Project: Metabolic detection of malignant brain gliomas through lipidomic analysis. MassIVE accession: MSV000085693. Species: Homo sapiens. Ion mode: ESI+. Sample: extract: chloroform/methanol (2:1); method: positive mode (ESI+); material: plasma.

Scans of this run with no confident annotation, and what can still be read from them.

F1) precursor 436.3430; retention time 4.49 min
(57.071,71) [C4H9+]
(59.061,60)
(68.965,33)
(71.086,184) [C5H11+]
(88.113,149)
(92.090,36)
(133.869,36)
(149.024,1000) [C8H5O3+]
(167.035,150) [C8H7O4+]
(279.157,56)
-> C26H46NO4+; most likely C26H42O4 as [M+NH4]+. No structure assigned. (p = 0.91).
Chance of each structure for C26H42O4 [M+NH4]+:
  Dinonyl phthalate, CCCCCCCCCOC(=O)c1ccccc1C(=O)OCCCCCCCCC, p=11%
  Octyl decyl phthalate, CCCCCCCCCCOC(=O)c1ccccc1C(=O)OCCCCCCCC, p=5%
  1-O-heptyl 2-O-undecyl benzene-1,2-dicarboxylate, CCCCCCCCCCCOC(=O)c1ccccc1C(=O)OCCCCCCC, p=4%
  bis(2-ethylheptyl) benzene-1,2-dicarboxylate, CCCCCC(CC)COC(=O)c1ccccc1C(=O)OCC(CC)CCCCC, p=3%
  none of these, p=77%

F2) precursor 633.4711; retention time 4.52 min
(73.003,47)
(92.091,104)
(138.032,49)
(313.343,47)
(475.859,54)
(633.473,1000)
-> Ion formula C36H66NaO7+; adduct and structure open. This ion alone may not settle the call.

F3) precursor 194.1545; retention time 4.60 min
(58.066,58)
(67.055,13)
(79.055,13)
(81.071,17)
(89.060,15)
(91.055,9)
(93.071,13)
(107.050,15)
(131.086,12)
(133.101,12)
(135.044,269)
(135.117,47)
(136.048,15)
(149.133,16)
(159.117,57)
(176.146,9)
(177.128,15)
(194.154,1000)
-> C12H20NO+; most likely C12H19NO as [M+H]+. No structure assigned.

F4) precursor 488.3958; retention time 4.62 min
(57.071,495) [C4H9+]
(59.061,224)
(67.055,47) [C5H7+]
(92.084,53)
(109.102,62) [C8H13+]
(127.112,275) [C8H15O+]
(266.301,30)
(327.217,58)
(327.254,1000) [C19H35O4+]
(328.256,38)
-> Ion formula probably C27H54NO6+.

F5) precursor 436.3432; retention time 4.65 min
(57.071,80) [C4H9+]
(71.086,160) [C5H11+]
(88.113,40)
(149.024,1000) [C8H5O3+]
(150.027,44)
(167.034,150) [C8H7O4+]
-> C26H46NO4+; most likely C26H42O4 as [M+NH4]+. No structure assigned. (p = 0.93).
Chance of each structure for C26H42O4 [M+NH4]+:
  Dinonyl phthalate, CCCCCCCCCOC(=O)c1ccccc1C(=O)OCCCCCCCCC, p=11%
  Octyl decyl phthalate, CCCCCCCCCCOC(=O)c1ccccc1C(=O)OCCCCCCCC, p=5%
  1-O-heptyl 2-O-undecyl benzene-1,2-dicarboxylate, CCCCCCCCCCCOC(=O)c1ccccc1C(=O)OCCCCCCC, p=4%
  bis(2-ethylheptyl) benzene-1,2-dicarboxylate, CCCCCC(CC)COC(=O)c1ccccc1C(=O)OCC(CC)CCCCC, p=3%
  none of these, p=77%

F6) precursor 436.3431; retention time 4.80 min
(57.071,80) [C4H9+]
(71.086,124) [C5H11+]
(88.113,71)
(149.024,1000) [C8H5O3+]
(167.035,173) [C8H7O4+]
(279.162,34)
-> C26H46NO4+; most likely C26H42O4 as [M+NH4]+. No structure assigned. (p = 0.92).
Chance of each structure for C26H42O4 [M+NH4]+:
  Dinonyl phthalate, CCCCCCCCCOC(=O)c1ccccc1C(=O)OCCCCCCCCC, p=11%
  Octyl decyl phthalate, CCCCCCCCCCOC(=O)c1ccccc1C(=O)OCCCCCCCC, p=5%
  1-O-heptyl 2-O-undecyl benzene-1,2-dicarboxylate, CCCCCCCCCCCOC(=O)c1ccccc1C(=O)OCCCCCCC, p=4%
  bis(2-ethylheptyl) benzene-1,2-dicarboxylate, CCCCCC(CC)COC(=O)c1ccccc1C(=O)OCC(CC)CCCCC, p=3%
  none of these, p=77%

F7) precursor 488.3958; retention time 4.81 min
(57.071,532) [C4H9+]
(67.055,54) [C5H7+]
(109.102,116) [C8H13+]
(127.112,396) [C8H15O+]
(327.254,1000) [C19H35O4+]
(328.257,91)
-> Ion formula probably C27H54NO6+.

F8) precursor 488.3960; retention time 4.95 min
(57.071,506) [C4H9+]
(67.055,51) [C5H7+]
(109.102,99) [C8H13+]
(127.112,411) [C8H15O+]
(327.254,1000) [C19H35O4+]
(328.257,132)
-> Ion formula probably C27H54NO6+.

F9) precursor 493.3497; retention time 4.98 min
(57.071,231) [C4H9+]
(67.055,21) [C5H7+]
(92.091,16)
(102.128,78)
(109.102,54) [C8H13+]
(127.112,191) [C8H15O+]
(245.084,9)
(313.232,9)
(327.254,189) [C19H35O4+]
(328.256,16)
(343.919,9)
(349.235,144)
(375.112,9)
(381.277,8)
(383.942,11)
(493.351,1000) [precursor]
-> Ion formula probably C27H50NaO6+.

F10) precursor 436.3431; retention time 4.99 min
(57.071,39)
(71.086,180) [C5H11+]
(88.113,94)
(149.024,1000) [C8H5O3+]
(150.027,33)
(167.034,196) [C8H7O4+]
(279.159,32)
-> C26H46NO4+; most likely C26H42O4 as [M+NH4]+. No structure assigned. Likely class: Benzene and substituted derivatives. (p = 0.93).
Chance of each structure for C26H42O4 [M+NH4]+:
  Dinonyl phthalate, CCCCCCCCCOC(=O)c1ccccc1C(=O)OCCCCCCCCC, p=11%
  Octyl decyl phthalate, CCCCCCCCCCOC(=O)c1ccccc1C(=O)OCCCCCCCC, p=5%
  1-O-heptyl 2-O-undecyl benzene-1,2-dicarboxylate, CCCCCCCCCCCOC(=O)c1ccccc1C(=O)OCCCCCCC, p=4%
  bis(2-ethylheptyl) benzene-1,2-dicarboxylate, CCCCCC(CC)COC(=O)c1ccccc1C(=O)OCC(CC)CCCCC, p=3%
  none of these, p=77%

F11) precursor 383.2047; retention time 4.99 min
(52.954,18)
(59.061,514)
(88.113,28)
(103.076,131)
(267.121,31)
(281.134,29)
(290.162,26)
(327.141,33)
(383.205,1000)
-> Ion formula probably C18H32NaO7+. This spectrum alone may not be enough to confirm it.

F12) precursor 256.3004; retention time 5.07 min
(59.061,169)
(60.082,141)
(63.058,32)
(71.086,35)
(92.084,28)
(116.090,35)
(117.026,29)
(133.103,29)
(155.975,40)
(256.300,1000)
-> Ion formula C17H38N+; adduct and structure open.

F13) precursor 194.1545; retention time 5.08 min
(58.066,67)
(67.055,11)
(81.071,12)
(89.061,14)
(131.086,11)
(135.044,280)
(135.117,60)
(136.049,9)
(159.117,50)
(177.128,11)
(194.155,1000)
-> C12H20NO+; most likely C12H19NO as [M+H]+. No structure assigned.

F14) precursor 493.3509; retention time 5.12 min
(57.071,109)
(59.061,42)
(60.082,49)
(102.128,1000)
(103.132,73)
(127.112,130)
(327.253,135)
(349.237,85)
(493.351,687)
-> Ion formula C27H50NaO6+; adduct and structure open.

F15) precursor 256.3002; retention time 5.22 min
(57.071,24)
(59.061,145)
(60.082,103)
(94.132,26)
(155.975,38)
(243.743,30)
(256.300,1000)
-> Ion formula C17H38N+; adduct and structure open.

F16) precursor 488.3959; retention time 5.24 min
(57.071,535) [C4H9+]
(67.055,57) [C5H7+]
(109.102,106) [C8H13+]
(127.112,452) [C8H15O+]
(327.254,1000) [C19H35O4+]
(328.257,83)
-> Ion formula probably C27H54NO6+.

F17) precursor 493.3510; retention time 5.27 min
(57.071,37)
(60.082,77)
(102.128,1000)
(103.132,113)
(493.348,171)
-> Ion formula C27H50NaO6+; adduct and structure open. A better scan would help confirm this. Much of the strong signal is not assigned to this ion.

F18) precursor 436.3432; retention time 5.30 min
(71.086,136) [C5H11+]
(73.939,55)
(76.030,43)
(88.113,112)
(149.024,1000) [C8H5O3+]
(167.034,75) [C8H7O4+]
-> C26H46NO4+; most likely C26H42O4 as [M+NH4]+. No structure assigned. (p = 0.92).
Chance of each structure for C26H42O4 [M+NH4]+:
  Dinonyl phthalate, CCCCCCCCCOC(=O)c1ccccc1C(=O)OCCCCCCCCC, p=11%
  Octyl decyl phthalate, CCCCCCCCCCOC(=O)c1ccccc1C(=O)OCCCCCCCC, p=5%
  1-O-heptyl 2-O-undecyl benzene-1,2-dicarboxylate, CCCCCCCCCCCOC(=O)c1ccccc1C(=O)OCCCCCCC, p=4%
  bis(2-ethylheptyl) benzene-1,2-dicarboxylate, CCCCCC(CC)COC(=O)c1ccccc1C(=O)OCC(CC)CCCCC, p=3%
  none of these, p=77%

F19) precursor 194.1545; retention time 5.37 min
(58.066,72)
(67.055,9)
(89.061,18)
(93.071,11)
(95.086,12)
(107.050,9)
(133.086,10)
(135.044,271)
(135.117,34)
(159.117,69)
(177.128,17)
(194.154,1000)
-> C12H20NO+; most likely C12H19NO as [M+H]+. No structure assigned.

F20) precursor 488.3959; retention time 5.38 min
(57.071,604) [C4H9+]
(67.055,57) [C5H7+]
(109.102,113) [C8H13+]
(127.112,431) [C8H15O+]
(327.254,1000) [C19H35O4+]
(328.259,103)
-> Ion formula probably C27H54NO6+.

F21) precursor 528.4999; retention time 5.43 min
(55.017,55) [C3H3O+]
(57.071,649) [C4H9+]
(59.061,1000)
(60.914,53)
(69.057,49)
(71.086,620) [C5H11+]
(85.102,473) [C6H13+]
(88.113,73)
(88.928,49)
(91.006,52)
(99.118,69) [C7H15+]
(101.060,106) [C5H9O2+]
(111.045,129) [C6H7O2+]
(119.855,53)
(129.055,123) [C6H9O3+]
(147.066,262) [C6H11O4+]
(150.928,52)
(311.259,122)
-> C32H66NO4+; most likely C32H62O4 as [M+NH4]+. No structure assigned. (p = 0.90).
Chance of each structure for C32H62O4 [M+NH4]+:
  bis(11-methyldodecyl) hexanedioate, CC(C)CCCCCCCCCCOC(=O)CCCCC(=O)OCCCCCCCCCCC(C)C, p=16%
  ditridecyl hexanedioate, CCCCCCCCCCCCCOC(=O)CCCCC(=O)OCCCCCCCCCCCCC, p=12%
  none of these, p=72%

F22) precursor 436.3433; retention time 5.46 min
(57.071,58) [C4H9+]
(71.087,122) [C5H11+]
(88.113,193)
(149.023,1000) [C8H5O3+]
(167.035,117) [C8H7O4+]
-> C26H46NO4+; most likely C26H42O4 as [M+NH4]+. No structure assigned. (p = 0.92).
Chance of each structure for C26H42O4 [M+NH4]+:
  Dinonyl phthalate, CCCCCCCCCOC(=O)c1ccccc1C(=O)OCCCCCCCCC, p=11%
  Octyl decyl phthalate, CCCCCCCCCCOC(=O)c1ccccc1C(=O)OCCCCCCCC, p=5%
  1-O-heptyl 2-O-undecyl benzene-1,2-dicarboxylate, CCCCCCCCCCCOC(=O)c1ccccc1C(=O)OCCCCCCC, p=4%
  bis(2-ethylheptyl) benzene-1,2-dicarboxylate, CCCCCC(CC)COC(=O)c1ccccc1C(=O)OCC(CC)CCCCC, p=3%
  none of these, p=77%

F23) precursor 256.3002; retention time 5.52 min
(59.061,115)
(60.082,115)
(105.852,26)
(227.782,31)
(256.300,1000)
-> Ion formula C17H38N+; adduct and structure open.

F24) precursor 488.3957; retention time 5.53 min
(57.071,486) [C4H9+]
(67.055,33)
(109.101,118) [C8H13+]
(127.112,387) [C8H15O+]
(327.254,1000) [C19H35O4+]
(328.256,124)
-> Ion formula probably C27H54NO6+.

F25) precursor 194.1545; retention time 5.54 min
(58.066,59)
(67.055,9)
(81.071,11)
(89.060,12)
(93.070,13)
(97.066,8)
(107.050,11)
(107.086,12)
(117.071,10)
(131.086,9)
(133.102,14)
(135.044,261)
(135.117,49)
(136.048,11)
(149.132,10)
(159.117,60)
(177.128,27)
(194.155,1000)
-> C12H20NO+; most likely C12H19NO as [M+H]+. No structure assigned.
